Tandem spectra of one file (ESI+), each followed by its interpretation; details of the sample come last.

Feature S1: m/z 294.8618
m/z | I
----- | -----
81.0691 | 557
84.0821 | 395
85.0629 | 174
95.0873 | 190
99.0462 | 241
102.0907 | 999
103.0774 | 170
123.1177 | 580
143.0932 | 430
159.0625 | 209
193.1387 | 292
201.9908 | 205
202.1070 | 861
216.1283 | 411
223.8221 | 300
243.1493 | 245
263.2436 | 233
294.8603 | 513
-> Not annotated. RT 184 s.

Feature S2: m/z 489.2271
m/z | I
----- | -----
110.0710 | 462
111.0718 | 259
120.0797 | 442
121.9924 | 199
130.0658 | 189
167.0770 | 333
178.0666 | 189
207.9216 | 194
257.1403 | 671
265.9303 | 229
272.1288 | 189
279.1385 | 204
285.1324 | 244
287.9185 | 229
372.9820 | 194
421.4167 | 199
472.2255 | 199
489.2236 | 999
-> Tentative composition C26H29N6O4+. This scan alone may not settle the call. RT 177 s.

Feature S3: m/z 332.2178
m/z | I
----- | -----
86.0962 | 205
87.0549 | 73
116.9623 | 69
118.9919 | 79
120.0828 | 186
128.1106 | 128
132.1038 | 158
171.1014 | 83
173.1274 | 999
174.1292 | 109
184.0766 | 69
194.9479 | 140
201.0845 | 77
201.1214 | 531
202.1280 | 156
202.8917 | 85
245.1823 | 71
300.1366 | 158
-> The ion is C15H30N3O5+. This scan alone may not settle the call. RT 181 s.

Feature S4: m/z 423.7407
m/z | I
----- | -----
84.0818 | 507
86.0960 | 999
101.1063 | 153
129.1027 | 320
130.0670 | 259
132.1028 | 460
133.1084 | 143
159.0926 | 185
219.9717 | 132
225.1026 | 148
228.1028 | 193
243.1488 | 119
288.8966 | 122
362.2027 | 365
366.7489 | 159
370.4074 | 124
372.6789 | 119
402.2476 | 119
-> Low-mass fragments fit 159.0926 C10H11N2+, 129.1027 C6H13N2O+, 86.0960 C5H12N+. Possible markers: 159.0926 (tryptophan immonium), 86.0960 (leucine or isoleucine immonium). RT 195 s.

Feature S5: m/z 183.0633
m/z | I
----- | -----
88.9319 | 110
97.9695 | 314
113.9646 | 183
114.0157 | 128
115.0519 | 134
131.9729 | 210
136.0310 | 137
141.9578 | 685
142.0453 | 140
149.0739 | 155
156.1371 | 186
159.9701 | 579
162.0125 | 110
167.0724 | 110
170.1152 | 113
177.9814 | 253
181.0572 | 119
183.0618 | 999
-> Reads as inorganic or metal-containing ion. This scan alone may not settle the call. Confidence 0.78. RT 190 s.

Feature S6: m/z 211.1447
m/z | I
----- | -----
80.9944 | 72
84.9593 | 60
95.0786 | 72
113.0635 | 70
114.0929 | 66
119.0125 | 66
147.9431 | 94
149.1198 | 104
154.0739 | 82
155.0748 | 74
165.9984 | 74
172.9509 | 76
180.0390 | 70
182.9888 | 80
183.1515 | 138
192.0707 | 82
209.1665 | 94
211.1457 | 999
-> Tentative composition C11H19N2O2+. This scan alone may not settle the call. RT 172 s.

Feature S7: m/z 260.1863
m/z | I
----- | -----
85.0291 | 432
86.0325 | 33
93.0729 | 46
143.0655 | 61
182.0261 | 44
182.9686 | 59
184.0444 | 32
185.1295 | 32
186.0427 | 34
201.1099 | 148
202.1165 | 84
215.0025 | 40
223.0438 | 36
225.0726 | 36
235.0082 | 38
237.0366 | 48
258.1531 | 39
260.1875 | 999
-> Tentative composition C13H26NO4+. RT 185 s.

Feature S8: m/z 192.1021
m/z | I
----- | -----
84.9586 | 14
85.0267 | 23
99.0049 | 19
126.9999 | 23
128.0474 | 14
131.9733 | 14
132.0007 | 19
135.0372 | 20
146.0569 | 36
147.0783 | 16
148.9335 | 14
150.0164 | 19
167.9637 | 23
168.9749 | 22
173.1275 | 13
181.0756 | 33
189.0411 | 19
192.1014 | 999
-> Tentative composition C11H14NO2+. RT 165 s.

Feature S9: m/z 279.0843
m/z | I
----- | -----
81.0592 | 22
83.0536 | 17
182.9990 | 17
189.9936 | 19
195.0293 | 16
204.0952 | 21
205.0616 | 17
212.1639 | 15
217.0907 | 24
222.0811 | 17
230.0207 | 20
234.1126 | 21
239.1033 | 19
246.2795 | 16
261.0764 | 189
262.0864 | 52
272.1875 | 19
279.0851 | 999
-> Tentative composition C12H16NaO6+. This scan alone may not settle the call. RT 201 s.

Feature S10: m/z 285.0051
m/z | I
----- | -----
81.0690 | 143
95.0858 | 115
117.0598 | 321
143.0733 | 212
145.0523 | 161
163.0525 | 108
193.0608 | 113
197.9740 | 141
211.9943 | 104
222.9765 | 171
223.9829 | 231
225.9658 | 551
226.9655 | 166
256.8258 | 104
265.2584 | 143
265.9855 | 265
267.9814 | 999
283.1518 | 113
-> No annotation. RT 179 s.

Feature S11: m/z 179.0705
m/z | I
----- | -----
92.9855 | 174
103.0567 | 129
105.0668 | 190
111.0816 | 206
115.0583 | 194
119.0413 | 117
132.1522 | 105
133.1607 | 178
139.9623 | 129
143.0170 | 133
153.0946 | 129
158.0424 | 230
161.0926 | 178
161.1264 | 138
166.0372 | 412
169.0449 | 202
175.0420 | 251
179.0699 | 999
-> The ion is C10H11O3+. This scan alone may not settle the call. Some main peaks are unassigned, so the spectrum may be mixed. RT 202 s.

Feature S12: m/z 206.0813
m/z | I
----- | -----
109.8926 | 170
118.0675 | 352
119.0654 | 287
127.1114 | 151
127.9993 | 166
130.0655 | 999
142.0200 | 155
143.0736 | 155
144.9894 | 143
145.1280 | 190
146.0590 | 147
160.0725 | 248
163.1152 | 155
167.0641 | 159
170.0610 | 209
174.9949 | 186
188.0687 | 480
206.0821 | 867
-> Tentatively Indolelactic acid, O=C(O)C(O)Cc1c[nH]c2ccccc12 (C11H11NO3, [M+H]+). Some main peaks are unassigned, so the spectrum may be mixed. RT 188 s.

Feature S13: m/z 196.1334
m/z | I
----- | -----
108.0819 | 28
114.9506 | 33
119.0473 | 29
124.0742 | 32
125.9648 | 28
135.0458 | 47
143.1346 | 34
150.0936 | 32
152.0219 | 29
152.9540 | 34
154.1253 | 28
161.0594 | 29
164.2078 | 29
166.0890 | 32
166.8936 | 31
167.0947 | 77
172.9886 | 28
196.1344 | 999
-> The ion is C11H18NO2+. RT 199 s.

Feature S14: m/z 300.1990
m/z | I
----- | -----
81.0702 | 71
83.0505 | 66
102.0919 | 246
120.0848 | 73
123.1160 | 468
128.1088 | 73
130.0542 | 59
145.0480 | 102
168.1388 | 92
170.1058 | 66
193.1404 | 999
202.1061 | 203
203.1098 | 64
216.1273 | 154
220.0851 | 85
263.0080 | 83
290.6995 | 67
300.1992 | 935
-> Low-mass fragments fit 168.1388 C10H18NO+, 102.0919 C5H12NO+, 81.0702 C6H9+. RT 175 s.

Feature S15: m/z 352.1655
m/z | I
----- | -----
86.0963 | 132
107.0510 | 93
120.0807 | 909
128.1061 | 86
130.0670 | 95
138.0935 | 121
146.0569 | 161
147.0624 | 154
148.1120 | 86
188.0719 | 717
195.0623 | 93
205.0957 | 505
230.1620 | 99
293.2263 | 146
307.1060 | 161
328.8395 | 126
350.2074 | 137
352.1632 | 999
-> Low-mass fragments fit 148.1120 C10H14N+, 120.0807 C8H10N+, 86.0963 C5H12N+. Possible markers: 120.0807 (phenylalanine immonium). RT 195 s.

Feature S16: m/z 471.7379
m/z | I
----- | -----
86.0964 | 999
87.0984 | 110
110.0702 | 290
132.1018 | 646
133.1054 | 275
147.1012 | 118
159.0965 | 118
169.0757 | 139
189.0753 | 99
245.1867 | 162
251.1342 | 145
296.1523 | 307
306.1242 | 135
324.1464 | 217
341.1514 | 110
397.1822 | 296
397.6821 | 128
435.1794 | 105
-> Low-mass fragments fit 132.1018 C6H14NO2+, 86.0964 C5H12N+. Possible markers: 86.0964 (leucine or isoleucine immonium). RT 207 s.

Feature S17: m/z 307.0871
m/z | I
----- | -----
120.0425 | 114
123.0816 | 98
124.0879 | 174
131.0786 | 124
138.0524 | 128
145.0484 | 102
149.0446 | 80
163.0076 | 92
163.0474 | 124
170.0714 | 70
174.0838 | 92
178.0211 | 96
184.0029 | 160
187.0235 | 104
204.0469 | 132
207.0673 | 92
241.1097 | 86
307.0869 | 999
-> Tentative composition C13H15N4O3S+. This scan alone may not settle the call. RT 166 s.

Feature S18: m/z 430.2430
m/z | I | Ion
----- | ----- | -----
123.1179 | 166 | C9H15+
130.0675 | 50 | 
147.1020 | 47 | C7H15O3+
159.0668 | 205 | 
178.9609 | 61 | 
216.1238 | 793 | C10H18NO4+
217.1273 | 59 | 
242.1424 | 104 | 
248.1173 | 65 | 
253.0295 | 64 | 
258.9793 | 67 | 
288.9385 | 61 | 
313.0663 | 70 | 
339.1064 | 85 | 
345.1547 | 85 | C16H25O8+ (C5H11N lost)
347.8325 | 51 | 
349.1382 | 49 | 
430.2461 | 999 | C21H36NO8+ precursor
-> Tentative composition C21H36NO8+. This scan alone may not settle the call. Confidence 0.75. RT 198 s.

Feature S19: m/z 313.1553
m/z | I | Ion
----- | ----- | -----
79.0528 | 32 | 
99.0491 | 24 | 
103.0288 | 23 | 
103.0532 | 28 | 
120.0451 | 21 | 
120.0811 | 999 | C8H10N+
121.0841 | 97 | 
127.0924 | 20 | 
166.0860 | 108 | C9H12NO2+
167.0925 | 23 | 
213.0081 | 43 | 
247.0098 | 21 | 
251.0186 | 30 | 
252.0398 | 22 | 
267.1529 | 22 | 
272.2695 | 23 | 
311.1603 | 20 | 
313.1552 | 167 | C18H21N2O3+ precursor
-> Tentatively Phe-Phe, NC(Cc1ccccc1)C(=O)NC(Cc1ccccc1)C(=O)O or a related isomer (C18H20N2O3, [M+H]+). This scan alone may not settle the call. Confidence 0.54. RT 191 s.
Candidates for C18H20N2O3 [M+H]+, with the chance of each: 0.54 Phe-Phe, NC(Cc1ccccc1)C(=O)NC(Cc1ccccc1)C(=O)O; 0.46 other

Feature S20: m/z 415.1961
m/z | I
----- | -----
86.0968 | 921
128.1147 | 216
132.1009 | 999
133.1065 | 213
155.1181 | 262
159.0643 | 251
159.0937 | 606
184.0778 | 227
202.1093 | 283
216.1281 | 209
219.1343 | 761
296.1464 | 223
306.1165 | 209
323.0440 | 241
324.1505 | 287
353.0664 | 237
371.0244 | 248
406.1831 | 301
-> Low-mass fragments fit 155.1181 C8H15N2O+, 86.0968 C5H12N+. Possible markers: 86.0968 (leucine or isoleucine immonium). RT 171 s.

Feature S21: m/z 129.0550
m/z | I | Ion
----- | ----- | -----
84.0845 | 119 | 
85.0314 | 94 | 
97.0651 | 61 | 
101.0596 | 999 | C5H9O2+ (CO lost)
106.9893 | 85 | 
107.0356 | 119 | 
119.0087 | 122 | 
120.9443 | 52 | 
129.0587 | 341 | 
-> Ion C6H9O3+, likely [M+H]+ of C6H8O3; structure open. Confidence 0.86. RT 192 s.
Candidates for C6H8O3 [M+H]+, with the chance of each: 0.30 Furaneol, CC1=C(O)C(=O)C(C)O1; 0.70 other

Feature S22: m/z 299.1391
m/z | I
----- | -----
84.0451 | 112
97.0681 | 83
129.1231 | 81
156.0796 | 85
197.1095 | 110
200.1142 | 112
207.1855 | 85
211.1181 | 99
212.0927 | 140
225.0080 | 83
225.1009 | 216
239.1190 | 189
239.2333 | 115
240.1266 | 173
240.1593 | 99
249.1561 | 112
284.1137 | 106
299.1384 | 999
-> Tentative composition C17H19N2O3+. RT 204 s.

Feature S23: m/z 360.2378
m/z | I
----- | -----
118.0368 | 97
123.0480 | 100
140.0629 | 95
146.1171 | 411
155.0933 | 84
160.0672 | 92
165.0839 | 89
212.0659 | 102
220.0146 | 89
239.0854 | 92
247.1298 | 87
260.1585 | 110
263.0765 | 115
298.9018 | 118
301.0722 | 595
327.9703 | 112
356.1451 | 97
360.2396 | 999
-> Low-mass fragments fit 155.0933 C6H11N4O+. RT 167 s.

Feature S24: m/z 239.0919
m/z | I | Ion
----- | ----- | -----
119.0503 | 38 | 
119.0867 | 32 | 
133.0647 | 55 | C9H9O+
147.0453 | 27 | 
147.0820 | 64 | 
148.0916 | 27 | 
151.0396 | 36 | 
165.0549 | 167 | C9H9O3+ (C3H6O2 lost)
175.0796 | 35 | 
178.0654 | 58 | 
179.0706 | 999 | C10H11O3+ (C2H4O2 lost)
180.0741 | 120 | 
183.0646 | 45 | C9H11O4+ (C3H4O lost)
193.0862 | 954 | C11H13O3+ (CH2O2 lost)
194.0909 | 177 | 
221.0817 | 224 | C12H13O4+ (H2O lost)
222.0814 | 40 | 
239.0918 | 908 | C12H15O5+ precursor
-> Ion C12H15O5+, likely [M+H]+ of C12H14O5; structure open. Confidence 0.77. RT 198 s.
Candidates for C12H14O5 [M+H]+, with the chance of each: 0.31 3-carboxy-4-methyl-5-propylene-2-furanpropanoic acid, CC=Cc1oc(CCC(=O)O)c(C(=O)O)c1C; 0.05 3,4-dimethyl-5-carboxyethyl-2-furanacrylic acid, Cc1c(C=CC(=O)O)oc(CCC(=O)O)c1C; 0.64 other

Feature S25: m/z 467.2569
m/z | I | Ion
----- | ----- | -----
86.0966 | 999 | C5H12N+
87.1019 | 43 | 
110.0689 | 132 | 
129.1059 | 84 | 
130.0625 | 61 | 
132.0790 | 42 | 
132.1025 | 559 | C6H14NO2+
141.0644 | 78 | 
159.0911 | 114 | C10H11N2+
226.1363 | 53 | 
238.1324 | 45 | 
240.1192 | 66 | C16H15FN+
259.1274 | 44 | 
296.1565 | 52 | C18H19FN3+
344.8726 | 41 | 
390.2255 | 43 | 
405.9694 | 58 | 
408.2338 | 45 | 
-> Tentative composition C25H32FN6O2+. This scan alone may not settle the call. Confidence 0.77. RT 195 s.

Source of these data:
Organism: Homo sapiens
Mass spectrometer: maXis 4G
Preparation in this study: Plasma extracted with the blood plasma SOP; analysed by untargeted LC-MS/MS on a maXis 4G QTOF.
Clinical group: healthy
Material: blood plasma
Data set: Nobel twin study blood plasma
Keywords: blood, serum, twins, NAFLD, Cirrhosis
Repository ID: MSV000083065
